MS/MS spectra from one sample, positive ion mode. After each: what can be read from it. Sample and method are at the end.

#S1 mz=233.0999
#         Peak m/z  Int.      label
1         61.0401   145
2         71.0497   41        C4H7O+
3         85.0286   54        C4H5O2+
4         86.0603   45
5         87.0443   108       C4H7O2+
6         95.0492   68        C6H7O+
7         97.0649   45        C6H9O+
8         98.0603   52
9         99.0442   77        C5H7O2+
10        101.0599  53        C5H9O2+
11        109.0650  53        C7H9O+
12        113.0600  40        C6H9O2+
13        137.0601  51        C8H9O2+ loss of H9NaO4
14        139.0394  38
15        140.0710  38
16        142.0866  38
17        151.0756  55
18        155.0705  35
19        171.9820  46
20        173.0131  35
21        173.0810  142       C8H13O4+ loss of H5NaO2
22        179.0708  44
23        197.0813  65
24        199.0601  36
25        214.1447  37
26        215.0894  1000      C8H16NaO5+ loss of H2O
27        216.0918  89
28        233.1001  893       C8H18NaO6+ (precursor)
Best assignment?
Best ion formula, uncertain: C8H18NaO6+. Estimated probability 0.56. Retention 0.5 min.

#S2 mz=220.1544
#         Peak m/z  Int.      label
1         56.0501   106       C3H6N+
2         57.0341   54        C3H5O+
3         73.0287   90        C3H5O2+
4         74.0604   1000      C3H8NO+
5         81.0338   125       C5H5O+
6         83.0495   82        C5H7O+
7         84.9598   80
8         85.0286   71        C4H5O2+
9         85.0648   148       C5H9O+
10        87.0442   102       C4H7O2+
11        93.0701   62        C7H9+
12        95.0494   104       C6H7O+
13        97.0650   98        C6H9O+
14        99.0444   111       C5H7O2+
15        101.0598  84        C5H9O2+
16        109.0651  51        C7H9O+
17        113.0597  97        C6H9O2+
18        121.0652  54        C8H9O+ loss of C2H13NO3
19        125.0600  153       C7H9O2+ loss of C3H13NO2
20        134.0602  68
21        139.0757  279       C8H11O2+ loss of C2H11NO2
22        141.0548  764
23        157.0863  101       C8H13O3+ loss of C2H9NO
24        167.0707  417
25        173.0124  70
26        174.0779  140
27        185.0812  555
28        203.0920  87
Which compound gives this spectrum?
Best ion formula, uncertain: C10H22NO4+. Estimated probability 0.59. Retention 0.5 min.

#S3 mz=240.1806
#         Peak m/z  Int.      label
1         59.0497   27
2         74.0605   19
3         87.0442   13
4         89.0599   566       C4H9O2+
5         90.0631   24
6         105.0336  52
7         107.0704  57        C4H11O3+
8         133.0861  312
9         134.0894  18
10        151.0966  50        C6H15O4+ loss of C4H11NO
11        163.0757  39
12        177.1125  65        C8H17O4+ loss of C2H9NO
13        179.0681  214
14        180.0718  28
15        195.1230  1000      C8H19O5+ loss of C2H7N
16        196.1262  92
Which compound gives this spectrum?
Likely 3,6,9,12-Tetraoxatetradecan-1-ol, CCOCCOCCOCCOCCO (C10H22O5, [M+NH4]+). Estimated probability 0.72. Retention 0.6 min.
Ranked candidates for C10H22O5 [M+NH4]+: 3,6,9,12-Tetraoxatetradecan-1-ol, CCOCCOCCOCCOCCO 0.72 | not listed 0.28

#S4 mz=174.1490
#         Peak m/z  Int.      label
1         57.0340   52        C3H5O+
2         61.0401   42
3         71.0496   65        C4H7O+
4         74.0604   283       C3H8NO+
5         85.0286   62        C4H5O2+ loss of C5H15N
6         85.0650   35
7         87.0442   45        C4H7O2+ loss of C5H13N
8         93.0699   32
9         97.0285   54
10        97.0649   94        C6H9O+ loss of C3H11NO
11        99.0442   81
12        99.0814   55        C6H11O+ loss of C3H9NO
13        99.0918   302
14        100.0758  1000      C5H10NO+ loss of C4H10O
15        101.0791  83
16        109.0649  32
17        111.0807  38
18        114.0915  40        C6H12NO+ loss of C3H8O
19        115.0755  70        C6H11O2+ loss of C3H9N
20        117.1023  241
21        118.0864  36
22        123.1169  32
23        127.0755  57
24        139.0755  42
25        155.1068  37
26        157.0499  65
27        157.0862  28
28        174.1491  501       C9H20NO2+ (precursor)
Identity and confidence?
Likely formula C9H19NO2 ([M+H]+, ion C9H20NO2+). Estimated probability 0.78. Retention 0.6 min.
Ranked candidates: CC1(C)CC(O)CC(C)(C)N1O as [M+H]+ 0.23 | 4-Hydroxynonenal, CCCCCC(O)C=CC=O as [M+NH4]+ 0.04 | not listed 0.73

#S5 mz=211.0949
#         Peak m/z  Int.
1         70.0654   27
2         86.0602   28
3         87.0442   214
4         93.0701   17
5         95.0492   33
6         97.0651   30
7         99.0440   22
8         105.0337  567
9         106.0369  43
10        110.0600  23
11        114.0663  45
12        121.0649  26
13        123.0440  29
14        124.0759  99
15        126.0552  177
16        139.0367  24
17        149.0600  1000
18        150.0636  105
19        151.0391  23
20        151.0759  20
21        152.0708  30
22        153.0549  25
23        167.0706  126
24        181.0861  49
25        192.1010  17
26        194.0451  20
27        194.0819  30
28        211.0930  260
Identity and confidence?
Fragments with one fitting formula: 87.0442 C4H7O2+. Retention 0.5 min.

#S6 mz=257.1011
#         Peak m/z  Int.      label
1         71.0495   66        C4H7O+
2         73.0287   94        C3H5O2+
3         87.0443   64        C4H7O2+
4         89.0599   68        C4H9O2+
5         107.0493  83        C7H7O+
6         109.0283  48        C6H5O2+
7         109.0650  33
8         125.0599  186       C7H9O2+
9         140.0684  75
10        141.0548  83        C7H9O3+
11        151.0755  32
12        153.0549  944       C8H9O3+
13        154.0265  57
14        154.0587  68
15        155.0336  34
16        155.0704  36
17        167.0706  455       C9H11O3+ loss of CH7NaO3
18        168.0743  37
19        169.0498  1000      C8H9O4+ loss of C2H9NaO2
20        170.0573  237       C8H10O4+•
21        175.0972  57        C8H15O4+ loss of C2H3NaO2
22        177.0550  87
23        179.0704  44        C10H11O3+ loss of H7NaO3
24        197.0790  47        C8H14NaO4+ loss of C2H4O2
25        207.0655  104
26        212.0914  47
27        239.0901  38
28        257.1009  325       C10H18NaO6+ (precursor)
Best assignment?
Best ion formula, uncertain: C10H18NaO6+. Another ion of the same compound would help confirm this. Estimated probability 0.69. Retention 0.5 min.

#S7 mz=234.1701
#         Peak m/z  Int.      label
1         71.0495   185       C4H7O+
2         83.0493   271       C5H7O+
3         85.0649   213       C5H9O+
4         93.0699   210       C7H9+
5         95.0493   725       C6H7O+
6         97.0650   223       C6H9O+
7         99.0442   908       C5H7O2+
8         107.0856  236       C8H11+
9         109.0649  198       C7H9O+
10        111.0805  241       C7H11O+
11        113.0597  502       C6H9O2+
12        117.0548  193       C5H9O3+
13        123.0444  196       C7H7O2+
14        125.0962  215       C8H13O+
15        128.0530  337
16        135.0804  263       C9H11O+ loss of C2H13NO3
17        139.0756  353       C8H11O2+ loss of C3H13NO2
18        141.0549  385
19        153.0549  239
20        153.0911  440       C9H13O2+ loss of C2H11NO2
21        155.0704  451
22        163.0758  352
23        171.0652  189
24        174.0587  441
25        181.0863  1000
26        187.0744  277
27        199.0970  920
28        215.0890  771
Which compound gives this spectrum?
Likely formula C11H20O4 ([M+NH4]+, ion C11H24NO4+). A better scan would help confirm this. Estimated probability 0.70. Retention 0.6 min.

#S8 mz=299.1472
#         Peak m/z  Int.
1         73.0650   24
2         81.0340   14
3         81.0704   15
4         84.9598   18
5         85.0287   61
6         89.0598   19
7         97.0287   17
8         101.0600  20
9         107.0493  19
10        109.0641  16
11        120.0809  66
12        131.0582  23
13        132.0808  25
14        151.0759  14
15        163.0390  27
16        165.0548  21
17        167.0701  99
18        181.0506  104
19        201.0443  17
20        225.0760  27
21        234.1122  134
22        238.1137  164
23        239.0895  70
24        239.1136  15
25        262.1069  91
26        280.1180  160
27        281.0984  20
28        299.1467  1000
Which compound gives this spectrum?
Fragments with one fitting formula: 132.0808 C9H10N+, 120.0809 C8H10N+, 107.0493 C7H7O+, 101.0600 C5H9O2+, 97.0287 C5H5O2+, 89.0598 C4H9O2+, 85.0287 C4H5O2+, 81.0704 C6H9+, 81.0340 C5H5O+, 73.0650 C4H9O+. Possible markers: 120.0809 (phenylalanine immonium). Retention 0.5 min.

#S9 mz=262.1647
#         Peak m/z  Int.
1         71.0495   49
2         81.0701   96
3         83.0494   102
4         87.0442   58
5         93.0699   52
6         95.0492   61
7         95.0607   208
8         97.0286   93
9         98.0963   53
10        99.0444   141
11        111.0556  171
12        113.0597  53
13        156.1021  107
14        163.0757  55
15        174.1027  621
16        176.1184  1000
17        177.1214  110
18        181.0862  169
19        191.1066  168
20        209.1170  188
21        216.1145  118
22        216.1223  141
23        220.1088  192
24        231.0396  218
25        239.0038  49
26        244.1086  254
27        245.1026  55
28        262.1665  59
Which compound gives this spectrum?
Best ion formula, uncertain: C12H24NO5+. A better scan would help confirm this. Retention 0.6 min.

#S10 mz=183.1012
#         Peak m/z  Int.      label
1         56.9654   180
2         67.0547   127       C5H7+
3         72.9374   161
4         81.0701   187       C6H9+
5         93.0700   236       C7H9+ loss of C3H6O3
6         95.0493   998       C6H7O+ loss of C4H8O2
7         95.0857   323       C7H11+ loss of C3H4O3
8         97.0285   130       C5H5O2+ loss of C5H10O
9         97.0649   210       C6H9O+ loss of C4H6O2
10        99.0442   186       C5H7O2+ loss of C5H8O
11        105.0335  133       C7H5O+ loss of C3H10O2
12        109.0650  410       C7H9O+ loss of C3H6O2
13        109.1016  117       C8H13+ loss of C2H2O3
14        113.9639  1000
15        119.0857  156       C9H11+ loss of CH2O2 + H2O
16        123.0443  610       C7H7O2+ loss of C3H8O
17        123.0806  565
18        125.0236  568       C6H5O3+ loss of C4H10
19        125.0599  403       C7H9O2+ loss of C3H6O
20        131.9744  423
21        137.0600  373       C8H9O2+ loss of C2H6O
22        137.0962  255       C9H13O+ loss of CH2O2
23        141.9588  193
24        147.0804  200       C10H11O+ loss of 2 H2O
25        159.9695  221
26        165.0544  237
27        165.0912  506       C10H13O2+ loss of H2O
28        183.1006  388       C10H15O3+ (precursor)
What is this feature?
Likely formula C10H14O3 ([M+H]+, ion C10H15O3+). Estimated probability 0.77. Retention 0.5 min.

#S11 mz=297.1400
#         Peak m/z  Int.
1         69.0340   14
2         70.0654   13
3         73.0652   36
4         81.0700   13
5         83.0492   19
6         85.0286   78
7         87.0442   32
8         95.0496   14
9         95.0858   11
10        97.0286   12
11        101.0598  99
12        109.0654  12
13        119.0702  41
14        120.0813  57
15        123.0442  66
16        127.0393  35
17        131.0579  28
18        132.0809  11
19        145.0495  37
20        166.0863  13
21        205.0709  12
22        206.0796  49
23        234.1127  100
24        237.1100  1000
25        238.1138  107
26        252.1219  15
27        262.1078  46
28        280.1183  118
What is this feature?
Fragments with one fitting formula: 120.0813 C8H10N+, 85.0286 C4H5O2+. Retention 0.6 min.

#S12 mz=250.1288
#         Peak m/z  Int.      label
1         59.0497   307       C3H7O+
2         83.0493   55        C5H7O+
3         87.0442   174       C4H7O2+
4         95.0494   172       C6H7O+
5         97.0651   207       C6H9O+
6         99.0443   136       C5H7O2+
7         105.0702  44        C8H9+
8         107.0856  469       C8H11+
9         108.0896  42
10        109.0649  111       C7H9O+
11        115.0756  108       C6H11O2+
12        123.0808  106
13        125.0963  1000      C8H13O+
14        126.0999  49
15        133.1011  43
16        135.0811  48        C9H11O+
17        136.0616  182
18        137.0459  592
19        141.0553  59        C7H9O3+
20        143.1067  136       C8H15O2+
21        151.0759  57        C9H11O2+ loss of CH9NO4
22        164.1073  203
23        169.0862  100       C9H13O3+ loss of CH7NO3
24        197.0814  115       C10H13O4+ loss of 2 H2O + NH3
25        215.0919  264       C10H15O5+ loss of H2O + NH3
26        216.0953  61
27        232.1356  40
28        250.1267  176       C10H20NO6+ (precursor)
Annotation?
Best ion formula, uncertain: C10H20NO6+. Estimated probability 0.72. Retention 0.6 min.

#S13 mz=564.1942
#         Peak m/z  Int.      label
1         85.0287   90        C4H5O2+
2         97.0284   87        C5H5O2+
3         112.0506  205
4         145.0492  25
5         180.0875  63        C6H14NO5+
6         187.0401  22
7         191.0711  85        C11H11O3+
8         215.0706  63        C13H11O3+
9         219.0658  166       C12H11O4+
10        243.0648  34
11        245.0811  30
12        247.0970  68        C14H15O4+
13        257.0818  116       C15H13O4+
14        260.0676  36
15        263.0556  31
16        273.0771  37
17        275.0915  1000      C15H15O5+
18        276.0957  174
19        277.0708  131       C14H13O6+
20        278.0759  23
21        287.0544  113       C15H11O6+
22        293.1008  22
23        301.0705  102       C16H13O6+
24        319.0809  317
25        320.0859  60
26        337.0919  491       C16H17O8+
27        338.0956  93
28        385.1135  28
Best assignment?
Likely formula C23H30O15 ([M+NH4]+, ion C23H34NO15+). Estimated probability 0.72. Retention 0.5 min.

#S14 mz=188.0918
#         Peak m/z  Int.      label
1         57.0340   40
2         69.0339   60        C4H5O+
3         70.0655   41        C4H8N+
4         71.0495   128       C4H7O+
5         79.0545   57        C6H7+
6         81.0701   203       C6H9+
7         83.0494   72        C5H7O+
8         87.0442   108       C4H7O2+
9         90.0551   150       C3H8NO2+ loss of C5H6O2
10        95.0492   68        C6H7O+ loss of C2H7NO3
11        97.0649   90        C6H9O+ loss of C2H5NO3
12        99.0442   1000      C5H7O2+ loss of C3H7NO2
13        99.0805   47        C6H11O+ loss of C2H3NO3
14        100.0476  52
15        101.0598  56        C5H9O2+ loss of C3H5NO2
16        109.0649  50        C7H9O+ loss of CH5NO3
17        111.0442  52        C6H7O2+ loss of C2H7NO2
18        111.0806  55        C7H11O+ loss of CH3NO3
19        113.0597  64        C6H9O2+ loss of C2H5NO2
20        115.0392  66        C5H7O3+ loss of C3H7NO
21        123.0441  41        C7H7O2+ loss of CH7NO2
22        123.0806  43
23        125.0599  227       C7H9O2+ loss of CH5NO2
24        127.0755  53        C7H11O2+ loss of CH3NO2
25        129.0547  67        C6H9O3+ loss of C2H5NO
26        142.0864  67        C7H12NO2+ loss of CH2O2
27        153.0549  52        C8H9O3+ loss of H2O + NH3
28        171.0650  42        C8H11O4+ loss of NH3
What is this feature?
[M+H]+ of C8H13NO4; best candidate, uncertain: 2-(4-oxopentanoylamino)propanoic acid, CC(=O)CCC(=O)NC(C)C(=O)O. Estimated probability 0.59. Retention 0.5 min.
Ranked candidates for C8H13NO4 [M+H]+: 2-(4-oxopentanoylamino)propanoic acid, CC(=O)CCC(=O)NC(C)C(=O)O 0.59 | not listed 0.41

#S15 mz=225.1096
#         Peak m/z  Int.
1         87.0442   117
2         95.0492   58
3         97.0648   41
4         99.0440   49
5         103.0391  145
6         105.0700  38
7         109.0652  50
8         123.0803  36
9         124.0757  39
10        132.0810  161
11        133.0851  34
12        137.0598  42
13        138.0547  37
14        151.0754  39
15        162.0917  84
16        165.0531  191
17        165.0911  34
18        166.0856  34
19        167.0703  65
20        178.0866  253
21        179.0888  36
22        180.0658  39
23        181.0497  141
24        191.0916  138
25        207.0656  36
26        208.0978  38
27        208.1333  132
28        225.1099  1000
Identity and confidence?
Best ion formula, uncertain: C10H18NaO4+. A better scan would help confirm this. Retention 0.5 min.

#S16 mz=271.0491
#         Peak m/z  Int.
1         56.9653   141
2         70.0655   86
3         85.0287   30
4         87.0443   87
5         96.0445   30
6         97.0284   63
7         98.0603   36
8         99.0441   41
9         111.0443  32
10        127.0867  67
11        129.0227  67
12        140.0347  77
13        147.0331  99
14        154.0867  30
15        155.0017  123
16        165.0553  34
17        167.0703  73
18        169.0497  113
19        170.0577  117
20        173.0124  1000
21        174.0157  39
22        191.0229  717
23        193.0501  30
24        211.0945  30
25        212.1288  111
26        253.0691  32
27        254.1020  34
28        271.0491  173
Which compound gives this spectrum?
Reads as metal adduct ion. Estimated probability 0.67. Retention 0.5 min.

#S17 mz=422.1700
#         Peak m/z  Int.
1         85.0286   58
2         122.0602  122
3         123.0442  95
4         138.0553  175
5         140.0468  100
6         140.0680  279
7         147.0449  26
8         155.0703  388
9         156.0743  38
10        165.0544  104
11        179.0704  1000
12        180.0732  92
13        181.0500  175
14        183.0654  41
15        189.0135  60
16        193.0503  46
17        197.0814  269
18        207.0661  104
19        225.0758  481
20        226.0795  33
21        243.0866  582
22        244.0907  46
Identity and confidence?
Fragments with one fitting formula: 138.0553 C7H8NO2+, 123.0442 C7H7O2+, 122.0602 C7H8NO+, 85.0286 C4H5O2+. Retention 0.5 min.

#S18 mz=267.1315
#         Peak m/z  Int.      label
1         59.0497   19        C3H7O+
2         83.0493   19        C5H7O+
3         87.0443   47        C4H7O2+
4         95.0493   23        C6H7O+
5         97.0650   23        C6H9O+
6         99.0441   22        C5H7O2+
7         120.0446  22        C7H6NO+
8         120.0807  28        C8H10N+
9         122.0714  27
10        125.0963  27        C8H13O+
11        136.0620  31
12        153.0546  12        C8H9O3+
13        161.0602  21        C10H9O2+
14        162.0918  20        C10H12NO+
15        176.0155  11
16        177.0544  40
17        182.1180  52        C10H16NO2+ loss of CH4NNaO2
18        189.0551  20
19        203.0785  22
20        207.0642  45
21        207.1135  35        C11H15N2O2+ loss of H5NaO2
22        208.0972  11        C11H14NO3+ loss of H6NNaO
23        222.1134  10
24        224.1264  21        C10H19NNaO3+ loss of HNCO
25        245.0329  11
26        249.0857  18
27        263.0435  19
28        267.1316  1000      C11H20N2NaO4+ (precursor)
What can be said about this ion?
[M+Na]+ of C11H20N2O4; a weak lead is CC(C)CC(N)C(=O)N1CC(O)CC1C(=O)O or something close to it. Class: Carboxylic acids and derivatives. Another ion of the same compound would help confirm this. Estimated probability 0.60. Retention 0.5 min.

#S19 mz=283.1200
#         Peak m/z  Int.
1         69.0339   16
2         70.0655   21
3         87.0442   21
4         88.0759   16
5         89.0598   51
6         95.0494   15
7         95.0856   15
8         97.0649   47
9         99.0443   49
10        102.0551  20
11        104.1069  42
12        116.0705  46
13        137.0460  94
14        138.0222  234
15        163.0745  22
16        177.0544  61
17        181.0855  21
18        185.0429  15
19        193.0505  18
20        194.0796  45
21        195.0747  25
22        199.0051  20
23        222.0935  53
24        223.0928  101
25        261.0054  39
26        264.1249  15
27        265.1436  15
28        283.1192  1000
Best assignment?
Fragments with one fitting formula: 116.0705 C5H10NO2+, 104.1069 C5H14NO+, 102.0551 C4H8NO2+, 99.0443 C5H7O2+, 95.0856 C7H11+, 95.0494 C6H7O+, 89.0598 C4H9O2+, 88.0759 C4H10NO+, 87.0442 C4H7O2+, 70.0655 C4H8N+, 69.0339 C4H5O+. Possible markers: 104.1069 (choline), 89.0598 (polyethylene glycol unit). Retention 0.5 min.

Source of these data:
Organism: Homo sapiens
MS platform: Q Exactive
Extract: ethanol-water (9:1)
Method: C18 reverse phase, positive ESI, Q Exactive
Time: day 4
Material: oral cavity swab
MassIVE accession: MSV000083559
